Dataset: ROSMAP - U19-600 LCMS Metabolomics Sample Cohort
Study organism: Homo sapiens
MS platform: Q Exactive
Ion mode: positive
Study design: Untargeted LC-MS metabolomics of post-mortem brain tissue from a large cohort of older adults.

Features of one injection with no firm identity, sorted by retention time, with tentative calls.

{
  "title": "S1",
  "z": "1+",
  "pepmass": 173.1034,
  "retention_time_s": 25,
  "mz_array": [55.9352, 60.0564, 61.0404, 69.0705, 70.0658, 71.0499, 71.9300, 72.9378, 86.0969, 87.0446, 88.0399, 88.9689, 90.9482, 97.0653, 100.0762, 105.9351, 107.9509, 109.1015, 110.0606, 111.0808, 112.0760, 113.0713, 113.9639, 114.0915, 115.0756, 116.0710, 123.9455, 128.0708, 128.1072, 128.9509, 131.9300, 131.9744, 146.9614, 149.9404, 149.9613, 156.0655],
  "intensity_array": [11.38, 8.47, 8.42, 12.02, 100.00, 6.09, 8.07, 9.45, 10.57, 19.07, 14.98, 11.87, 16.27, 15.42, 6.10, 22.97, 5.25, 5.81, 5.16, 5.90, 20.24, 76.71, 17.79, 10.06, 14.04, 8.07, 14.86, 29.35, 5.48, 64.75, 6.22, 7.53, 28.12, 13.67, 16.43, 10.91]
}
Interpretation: Tentative composition C6H13N4O2+.

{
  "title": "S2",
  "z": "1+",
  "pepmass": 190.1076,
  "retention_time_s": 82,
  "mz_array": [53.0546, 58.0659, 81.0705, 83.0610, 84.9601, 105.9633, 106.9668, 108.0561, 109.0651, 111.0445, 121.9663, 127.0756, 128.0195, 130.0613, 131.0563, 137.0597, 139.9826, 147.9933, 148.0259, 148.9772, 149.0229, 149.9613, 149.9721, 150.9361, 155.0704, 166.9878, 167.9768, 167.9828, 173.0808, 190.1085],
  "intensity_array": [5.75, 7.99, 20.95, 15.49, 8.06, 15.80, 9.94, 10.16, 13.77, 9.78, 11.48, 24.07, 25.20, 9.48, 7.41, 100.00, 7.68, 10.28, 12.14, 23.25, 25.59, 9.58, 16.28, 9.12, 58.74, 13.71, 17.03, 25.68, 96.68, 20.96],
  "annotation": ["", "", "C6H9+", "", "", "", "", "", "C7H9O+ (CH7NO3 lost)", "C6H7O2+ (C2H9NO2 lost)", "", "C7H11O2+ (CH5NO2 lost)", "", "", "", "C8H9O2+ (2 H2O + NH3 lost)", "", "", "", "", "", "", "", "", "C8H11O3+ (H2O + NH3 lost)", "", "", "", "C8H13O4+ (NH3 lost)", "C8H16NO4+ (precursor)"]
}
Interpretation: Ion C8H16NO4+, likely [M+NH4]+ of C8H12O4; structure open. A better scan would help confirm this. Confidence 0.92.

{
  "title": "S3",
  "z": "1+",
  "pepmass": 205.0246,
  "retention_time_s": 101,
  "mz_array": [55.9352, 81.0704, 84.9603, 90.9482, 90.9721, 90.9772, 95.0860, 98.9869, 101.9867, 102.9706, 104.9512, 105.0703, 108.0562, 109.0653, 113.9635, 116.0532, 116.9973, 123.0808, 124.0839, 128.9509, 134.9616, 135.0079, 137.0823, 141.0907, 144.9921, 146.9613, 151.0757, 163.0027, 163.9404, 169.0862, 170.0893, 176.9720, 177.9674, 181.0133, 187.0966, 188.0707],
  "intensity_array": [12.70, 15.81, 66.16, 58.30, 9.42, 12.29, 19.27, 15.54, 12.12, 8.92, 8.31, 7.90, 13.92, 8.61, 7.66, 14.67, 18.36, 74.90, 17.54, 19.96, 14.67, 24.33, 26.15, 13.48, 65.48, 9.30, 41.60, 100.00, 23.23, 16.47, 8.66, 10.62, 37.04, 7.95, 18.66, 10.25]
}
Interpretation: Reads as inorganic or metal-containing ion. Confidence 0.80.

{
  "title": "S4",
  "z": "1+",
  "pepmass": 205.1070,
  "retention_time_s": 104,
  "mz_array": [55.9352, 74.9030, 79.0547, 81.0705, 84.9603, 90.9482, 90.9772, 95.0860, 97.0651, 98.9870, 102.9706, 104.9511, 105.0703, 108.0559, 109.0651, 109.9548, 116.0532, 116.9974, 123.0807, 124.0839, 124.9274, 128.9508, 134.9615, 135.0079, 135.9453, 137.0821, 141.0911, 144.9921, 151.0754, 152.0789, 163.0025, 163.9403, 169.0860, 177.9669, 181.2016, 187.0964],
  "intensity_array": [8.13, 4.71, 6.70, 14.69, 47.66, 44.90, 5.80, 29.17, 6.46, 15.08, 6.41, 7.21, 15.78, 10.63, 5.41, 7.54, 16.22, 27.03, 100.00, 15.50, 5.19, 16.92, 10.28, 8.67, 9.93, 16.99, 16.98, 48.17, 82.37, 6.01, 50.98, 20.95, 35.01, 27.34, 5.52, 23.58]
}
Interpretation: Ion C9H17O5+, likely [M+H]+ of C9H16O5; structure open.

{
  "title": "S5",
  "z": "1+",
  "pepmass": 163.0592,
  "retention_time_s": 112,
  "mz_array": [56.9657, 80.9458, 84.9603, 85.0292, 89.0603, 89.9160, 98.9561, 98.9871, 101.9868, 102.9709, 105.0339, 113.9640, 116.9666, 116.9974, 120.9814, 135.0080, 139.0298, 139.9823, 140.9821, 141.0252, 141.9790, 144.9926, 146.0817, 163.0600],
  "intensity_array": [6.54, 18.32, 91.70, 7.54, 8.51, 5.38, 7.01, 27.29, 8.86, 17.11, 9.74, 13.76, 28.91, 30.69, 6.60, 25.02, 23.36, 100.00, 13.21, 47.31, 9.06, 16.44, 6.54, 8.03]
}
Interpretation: By mass alone: 89.0603 C4H9O2+.

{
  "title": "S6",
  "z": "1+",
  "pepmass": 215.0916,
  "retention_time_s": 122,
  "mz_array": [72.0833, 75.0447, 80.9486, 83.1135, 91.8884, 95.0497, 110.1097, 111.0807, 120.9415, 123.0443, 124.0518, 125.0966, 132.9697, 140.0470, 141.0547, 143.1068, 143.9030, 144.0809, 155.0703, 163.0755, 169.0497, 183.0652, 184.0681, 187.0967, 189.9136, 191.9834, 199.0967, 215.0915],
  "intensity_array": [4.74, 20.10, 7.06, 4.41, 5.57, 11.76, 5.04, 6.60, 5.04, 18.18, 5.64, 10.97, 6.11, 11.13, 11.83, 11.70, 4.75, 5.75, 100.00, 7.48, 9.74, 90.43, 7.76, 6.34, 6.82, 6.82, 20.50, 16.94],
  "annotation": ["", "C3H7O2+", "", "", "", "C6H7O+", "", "C7H11O+", "", "C7H7O2+ (C3H8O3 lost)", "", "C8H13O+ (C2H2O4 lost)", "", "C7H8O3+•", "C7H9O3+ (C3H6O2 lost)", "C8H15O2+ (C2O3 lost)", "", "", "C8H11O3+ (C2H4O2 lost)", "", "C8H9O4+ (C2H6O lost)", "C9H11O4+ (CH4O lost)", "", "C9H15O4+ (CO lost)", "", "", "", "C10H15O5+ (precursor)"]
}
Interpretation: Ion C10H15O5+, likely [M+H]+ of C10H14O5; structure open. Confidence 0.90.

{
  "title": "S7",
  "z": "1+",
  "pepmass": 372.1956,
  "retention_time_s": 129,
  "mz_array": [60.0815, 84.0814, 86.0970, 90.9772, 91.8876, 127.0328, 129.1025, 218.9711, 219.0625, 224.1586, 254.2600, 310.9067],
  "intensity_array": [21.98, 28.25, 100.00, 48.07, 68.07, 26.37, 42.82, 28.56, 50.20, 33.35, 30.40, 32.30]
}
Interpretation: By mass alone: 129.1025 C6H13N2O+, 86.0970 C5H12N+, 84.0814 C5H10N+. Often a marker: 86.0970 (leucine or isoleucine immonium), 84.0814 (lysine or pipecolate immonium); isomers are possible.

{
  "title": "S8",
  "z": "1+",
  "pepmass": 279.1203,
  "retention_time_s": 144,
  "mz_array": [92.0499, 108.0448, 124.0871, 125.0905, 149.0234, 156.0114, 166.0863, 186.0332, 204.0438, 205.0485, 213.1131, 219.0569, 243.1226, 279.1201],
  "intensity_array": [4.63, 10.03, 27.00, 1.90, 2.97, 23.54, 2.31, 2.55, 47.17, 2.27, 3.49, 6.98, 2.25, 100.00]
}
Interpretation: The ion is C13H20NaO5+. Another ion of the same compound would help confirm this.

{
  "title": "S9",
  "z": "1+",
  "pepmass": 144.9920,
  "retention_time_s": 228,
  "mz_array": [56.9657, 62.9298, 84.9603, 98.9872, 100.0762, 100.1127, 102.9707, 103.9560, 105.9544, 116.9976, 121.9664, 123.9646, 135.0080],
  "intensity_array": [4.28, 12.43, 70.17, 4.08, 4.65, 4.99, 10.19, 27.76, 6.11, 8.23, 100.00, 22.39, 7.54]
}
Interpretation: Reads as inorganic or metal-containing ion. Confidence 0.80.

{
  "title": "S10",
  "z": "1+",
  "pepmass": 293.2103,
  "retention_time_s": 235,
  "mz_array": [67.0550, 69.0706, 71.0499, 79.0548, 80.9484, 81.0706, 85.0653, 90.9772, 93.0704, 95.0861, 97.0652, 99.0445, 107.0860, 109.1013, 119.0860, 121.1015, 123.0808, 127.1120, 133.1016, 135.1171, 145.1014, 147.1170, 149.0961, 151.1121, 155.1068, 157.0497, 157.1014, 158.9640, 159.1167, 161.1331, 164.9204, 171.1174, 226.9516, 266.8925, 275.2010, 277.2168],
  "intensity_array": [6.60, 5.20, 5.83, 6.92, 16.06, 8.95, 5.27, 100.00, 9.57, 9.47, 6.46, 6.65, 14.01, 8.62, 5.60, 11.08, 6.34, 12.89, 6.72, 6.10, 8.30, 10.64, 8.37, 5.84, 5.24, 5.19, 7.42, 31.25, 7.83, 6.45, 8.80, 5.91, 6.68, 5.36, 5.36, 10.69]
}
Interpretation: The ion is C18H29O3+. Much of the strong signal is not assigned to this ion.

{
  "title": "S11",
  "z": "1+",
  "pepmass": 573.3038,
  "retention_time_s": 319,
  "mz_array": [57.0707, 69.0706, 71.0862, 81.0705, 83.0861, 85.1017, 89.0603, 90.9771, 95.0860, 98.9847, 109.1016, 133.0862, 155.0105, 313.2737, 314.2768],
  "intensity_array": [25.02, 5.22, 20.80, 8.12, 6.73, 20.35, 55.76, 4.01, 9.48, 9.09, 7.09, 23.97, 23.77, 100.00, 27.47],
  "annotation": ["C4H9+", "C5H9+", "C5H11+", "C6H9+", "C6H11+", "C6H13+", "C4H9O2+", "", "C7H11+", "H4O4P+", "C8H13+", "C6H13O3+", "C3H8O5P+", "", ""]
}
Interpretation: The ion is C25H50O12P+. Confidence 1.00.

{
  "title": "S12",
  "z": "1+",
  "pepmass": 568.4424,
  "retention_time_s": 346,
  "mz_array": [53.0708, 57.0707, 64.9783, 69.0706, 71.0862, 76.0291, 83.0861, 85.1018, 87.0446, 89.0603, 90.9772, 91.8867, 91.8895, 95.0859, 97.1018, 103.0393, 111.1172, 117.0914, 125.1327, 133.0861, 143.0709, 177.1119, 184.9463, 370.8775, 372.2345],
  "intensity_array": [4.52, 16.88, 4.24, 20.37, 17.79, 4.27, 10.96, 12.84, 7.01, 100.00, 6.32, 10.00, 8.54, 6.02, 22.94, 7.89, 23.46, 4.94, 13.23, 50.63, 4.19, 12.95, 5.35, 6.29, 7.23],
  "annotation": ["", "C4H9+", "", "C5H9+", "C5H11+", "", "C6H11+", "C6H13+", "C4H7O2+", "C4H9O2+", "", "", "", "C7H11+", "C7H13+", "C4H7O3+", "C8H15+", "C6H13O2+", "C9H17+", "C6H13O3+", "C7H11O3+", "C8H17O4+", "", "", ""]
}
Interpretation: Tentative composition C29H62NO9+. Confidence 0.68.

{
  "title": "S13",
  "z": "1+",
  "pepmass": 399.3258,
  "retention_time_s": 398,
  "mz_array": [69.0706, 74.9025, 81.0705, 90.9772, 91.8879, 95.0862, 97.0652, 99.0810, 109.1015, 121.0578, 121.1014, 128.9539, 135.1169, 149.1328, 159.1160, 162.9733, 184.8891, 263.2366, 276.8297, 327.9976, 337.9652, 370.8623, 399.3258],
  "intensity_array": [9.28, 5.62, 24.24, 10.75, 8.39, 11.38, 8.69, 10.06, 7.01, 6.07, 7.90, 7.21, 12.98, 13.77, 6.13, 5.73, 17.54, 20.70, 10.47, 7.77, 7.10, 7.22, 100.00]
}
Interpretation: Tentative composition C27H43O2+.
